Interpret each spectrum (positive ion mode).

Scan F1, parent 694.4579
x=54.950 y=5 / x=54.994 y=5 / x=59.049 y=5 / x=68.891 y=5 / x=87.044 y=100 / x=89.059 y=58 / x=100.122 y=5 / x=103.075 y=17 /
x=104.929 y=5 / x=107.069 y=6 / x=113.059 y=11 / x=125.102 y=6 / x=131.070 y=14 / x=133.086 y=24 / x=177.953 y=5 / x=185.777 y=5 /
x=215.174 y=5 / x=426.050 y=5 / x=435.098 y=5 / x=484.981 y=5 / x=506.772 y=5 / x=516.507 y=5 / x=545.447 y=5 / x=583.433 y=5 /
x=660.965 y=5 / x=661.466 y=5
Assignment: Small ions: 133.086 C6H13O3+, 131.070 C6H11O3+, 113.059 C6H9O2+, 103.075 C5H11O2+, 89.059 C4H9O2+, 87.044 C4H7O2+. Eluted at 11.8 min.

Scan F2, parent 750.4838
x=87.043 y=6 C4H7O2+ / x=89.059 y=38 C4H9O2+ / x=102.879 y=4 / x=115.075 y=23 C6H11O2+ / x=125.095 y=6 C8H13O+ / x=133.086 y=20 C6H13O3+ / x=169.122 y=49 C10H17O2+ / x=187.133 y=100 C10H19O3+
Assignment: Ion formula probably C34H72NO16+. Confidence 0.58. Eluted at 11.0 min.
Structure candidates for C34H68O16 [M+NH4]+, most likely first: O=C(CCCCCCCO)OCCOCCOCCOCCOCCOCCOCCOCCOCCOCCOCCOCCOCCO (in silico) (0.15); not listed (0.85)

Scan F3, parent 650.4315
x=59.049 y=6 C3H7O+ / x=87.044 y=100 C4H7O2+ / x=89.059 y=57 C4H9O2+ / x=103.075 y=26 C5H11O2+ / x=107.069 y=6 C4H11O3+ / x=131.070 y=18 C6H11O3+ / x=133.086 y=36 C6H13O3+ / x=175.096 y=8 C8H15O4+ /
x=195.047 y=5
Assignment: C29H64NO14+; most likely C29H60O14 as [M+NH4]+. No structure assigned. Likely class: Organooxygen compounds. Confidence 0.88. Eluted at 11.6 min.

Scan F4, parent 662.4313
x=87.044 y=100 C4H7O2+ / x=89.060 y=40 C4H9O2+ / x=113.060 y=21 C6H9O2+ / x=115.075 y=6 C6H11O2+ / x=131.071 y=14 C6H11O3+ / x=133.086 y=29 C6H13O3+
Assignment: C30H64NO14+; most likely C30H60O14 as [M+NH4]+. No structure assigned. Confidence 0.85. Eluted at 10.8 min.

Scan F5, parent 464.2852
x=60.058 y=5 / x=65.043 y=6 / x=65.046 y=5 / x=67.070 y=6 / x=87.044 y=100 C4H7O2+ / x=89.059 y=61 C4H9O2+ / x=91.054 y=35 C7H7+ / x=96.901 y=7 /
x=103.075 y=13 C5H11O2+ / x=107.070 y=13 C4H11O3+ / x=121.065 y=6 C8H9O+ / x=131.070 y=38 C6H11O3+ / x=133.086 y=51 C6H13O3+ / x=135.034 y=5 / x=175.097 y=11 C8H15O4+ / x=179.094 y=7 /
x=199.143 y=7 / x=205.084 y=6 / x=216.188 y=6 / x=218.853 y=7 / x=232.986 y=6 / x=260.094 y=5 / x=270.122 y=10 / x=270.738 y=6 /
x=290.237 y=6 / x=302.300 y=6 / x=307.038 y=6 / x=452.707 y=6
Assignment: C22H42NO9+; most likely C22H38O9 as [M+NH4]+. No structure assigned. Confidence 0.74. Eluted at 11.0 min.
Structure candidates for C22H38O9 [M+NH4]+, most likely first: OCCOCCOCCOCCOCCOCCOCCOCCOc1ccccc1 (0.14); OCCOCCOCCOCCOCCOCCOCCOCC(O)c1ccccc1 (0.06); not listed (0.80)

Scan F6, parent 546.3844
x=59.049 y=8 C3H7O+ / x=85.100 y=8 C6H13+ / x=87.044 y=100 C4H7O2+ / x=89.059 y=71 C4H9O2+ / x=103.074 y=10 C5H11O2+ / x=131.070 y=27 C6H11O3+ / x=133.086 y=44 C6H13O3+ / x=147.100 y=6 C7H15O3+ /
x=175.096 y=16 C8H15O4+
Assignment: C25H56NO11+; most likely C25H52O11 as [M+NH4]+. No structure assigned. Likely class: Organooxygen compounds. Confidence 0.88. Eluted at 13.9 min.
Structure candidates for C25H52O11 [M+NH4]+, most likely first: CC(CO)OCC(C)OCC(C)OCC(C)OCC(C)OCCOCCOCCOCCOCCO (in silico) (0.11); CC(O)COC(C)COC(C)COC(C)COC(C)COCCOCCOCCOCCOCCO (in silico) (0.05); not listed (0.84)

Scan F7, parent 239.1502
x=54.920 y=10 / x=54.951 y=5 / x=55.948 y=6 / x=57.931 y=6 / x=96.054 y=7 / x=101.930 y=6 / x=112.916 y=6 / x=113.082 y=36 C4H9N4+ /
x=137.082 y=46 C6H9N4+ / x=155.093 y=85 C6H11N4O+ / x=174.992 y=7 / x=179.093 y=100 C8H11N4O+ / x=185.017 y=7 / x=197.103 y=43 C8H13N4O2+ / x=221.138 y=14
Assignment: C11H19N4O2+; most likely C11H18N4O2 as [M+H]+. No structure assigned. Likely class: Organonitrogen compounds. Confidence 0.88. Eluted at 26.0 min.

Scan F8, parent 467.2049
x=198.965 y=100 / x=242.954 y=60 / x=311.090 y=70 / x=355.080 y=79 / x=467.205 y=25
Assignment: Formula candidates: C21H32N4O6P+ (score 0.11, explains 90%). Eluted at 19.2 min.

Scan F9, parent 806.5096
x=89.059 y=13 C4H9O2+ / x=125.096 y=4 C8H13O+ / x=133.086 y=9 C6H13O3+ / x=197.118 y=7 / x=215.128 y=100 C11H19O4+ / x=241.144 y=5 C13H21O4+ / x=259.153 y=14 C13H23O5+ / x=303.179 y=6 C15H27O6+
Assignment: Ion formula probably C37H76NO17+. Confidence 0.68. Eluted at 11.7 min.

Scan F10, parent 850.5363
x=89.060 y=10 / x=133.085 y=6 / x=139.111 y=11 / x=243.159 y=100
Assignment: Small ions: 139.111 C9H15O+, 89.060 C4H9O2+. Eluted at 14.9 min.

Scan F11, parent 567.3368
x=89.059 y=16 C4H9O2+ / x=97.101 y=10 C7H13+ / x=99.044 y=12 C5H7O2+ / x=116.147 y=5 / x=125.095 y=16 C8H13O+ / x=133.086 y=9 C6H13O3+ / x=145.915 y=5 / x=153.863 y=4 /
x=197.117 y=24 C11H17O3+ / x=215.127 y=100 C11H19O4+ / x=241.144 y=6 C13H21O4+ / x=259.153 y=24 C13H23O5+ / x=269.910 y=4 / x=303.180 y=9 C15H27O6+ / x=427.900 y=4 / x=482.726 y=4 /
x=567.336 y=31 C27H51O12+ (precursor)
Assignment: C27H51O12+; most likely C27H50O12 as [M+H]+. No structure assigned. Confidence 0.78. Eluted at 11.1 min.

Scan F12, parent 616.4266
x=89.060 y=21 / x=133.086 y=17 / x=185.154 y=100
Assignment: Small ions: 133.086 C6H13O3+, 89.060 C4H9O2+. Formula candidates: C29H62NO12+ (score 0.30, explains 42%). Eluted at 16.9 min.

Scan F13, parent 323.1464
x=107.843 y=2 / x=124.874 y=2 / x=141.004 y=2 / x=149.023 y=3 C8H5O3+ / x=163.038 y=5 C9H7O3+ / x=184.166 y=2 / x=187.147 y=2 C14H19+ / x=189.053 y=4 /
x=207.063 y=4 C9H12NaO4+ / x=251.125 y=21 C12H20NaO4+ / x=265.197 y=2 / x=323.147 y=100 C15H24NaO6+ (precursor)
Assignment: Ion formula probably C15H24NaO6+. Confidence 0.74. Eluted at 15.0 min.

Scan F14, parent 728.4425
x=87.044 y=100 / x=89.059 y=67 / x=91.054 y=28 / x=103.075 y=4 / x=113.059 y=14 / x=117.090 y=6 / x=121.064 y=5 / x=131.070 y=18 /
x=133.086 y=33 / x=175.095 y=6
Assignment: Small ions: 133.086 C6H13O3+, 131.070 C6H11O3+, 113.059 C6H9O2+, 91.054 C7H7+, 89.059 C4H9O2+, 87.044 C4H7O2+. Eluted at 12.2 min.

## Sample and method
Source given for the study: environmental samples
Mass spectrometer: Q Exactive
Preparation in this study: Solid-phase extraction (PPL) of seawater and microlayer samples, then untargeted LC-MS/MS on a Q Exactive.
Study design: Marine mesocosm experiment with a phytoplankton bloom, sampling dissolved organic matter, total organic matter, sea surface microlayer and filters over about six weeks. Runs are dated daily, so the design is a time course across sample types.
Sample metadata: material: sea surface microlayer; setting: seaspray mesocosm; extract: solid-phase extraction (PPL)
Project: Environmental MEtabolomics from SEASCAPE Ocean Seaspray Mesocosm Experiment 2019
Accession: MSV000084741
